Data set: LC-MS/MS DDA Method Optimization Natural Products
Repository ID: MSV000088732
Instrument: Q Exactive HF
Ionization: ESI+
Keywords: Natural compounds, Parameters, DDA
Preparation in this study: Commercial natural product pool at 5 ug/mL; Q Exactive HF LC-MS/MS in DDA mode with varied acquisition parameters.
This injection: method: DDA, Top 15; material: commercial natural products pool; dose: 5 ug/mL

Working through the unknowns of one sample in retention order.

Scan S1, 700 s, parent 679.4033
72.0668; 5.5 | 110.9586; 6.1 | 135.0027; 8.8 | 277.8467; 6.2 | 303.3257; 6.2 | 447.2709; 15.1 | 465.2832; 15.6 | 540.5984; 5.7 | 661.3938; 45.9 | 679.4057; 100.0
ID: [M+Na]+ of C35H60O11; a weak lead is Monensin B, COC(C(C)C(=O)O)C(C)C1OC2(CCC(C)(C3CCC(C)(C4OC(C5OC(O)(CO)C(C)CC5C)CC4C)O3)O2)CC(O)C1C or something close to it. This scan alone may not settle the call.
Peak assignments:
- 447.2709 C24H40NaO6+
- 465.2832 C24H42NaO7+
- 661.3938 C35H58NaO10+ (H2O lost)
- 679.4057 C35H60NaO11+ precursor
Chance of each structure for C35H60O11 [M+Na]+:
- 39% Monensin B, COC(C(C)C(=O)O)C(C)C1OC2(CCC(C)(C3CCC(C)(C4OC(C5OC(O)(CO)C(C)CC5C)CC4C)O3)O2)CC(O)C1C
- 61% none of these

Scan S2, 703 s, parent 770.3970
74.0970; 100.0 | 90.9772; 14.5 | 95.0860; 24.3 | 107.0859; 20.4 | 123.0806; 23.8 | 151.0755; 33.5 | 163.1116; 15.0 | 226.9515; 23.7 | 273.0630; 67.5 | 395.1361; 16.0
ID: Fragments with one fitting formula: 163.1116 C11H15O+, 151.0755 C9H11O2+, 123.0806 C8H11O+, 107.0859 C8H11+, 95.0860 C7H11+. Formula: undetermined. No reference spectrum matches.

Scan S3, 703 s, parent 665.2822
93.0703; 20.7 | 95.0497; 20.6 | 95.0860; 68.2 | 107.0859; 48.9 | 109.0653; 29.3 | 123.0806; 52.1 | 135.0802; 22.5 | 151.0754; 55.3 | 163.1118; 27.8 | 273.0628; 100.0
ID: Fragments with one fitting formula: 163.1118 C11H15O+, 151.0754 C9H11O2+, 135.0802 C9H11O+, 123.0806 C8H11O+, 109.0653 C7H9O+, 107.0859 C8H11+, 95.0860 C7H11+, 95.0497 C6H7O+, 93.0703 C7H9+. Formula: undetermined. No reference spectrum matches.
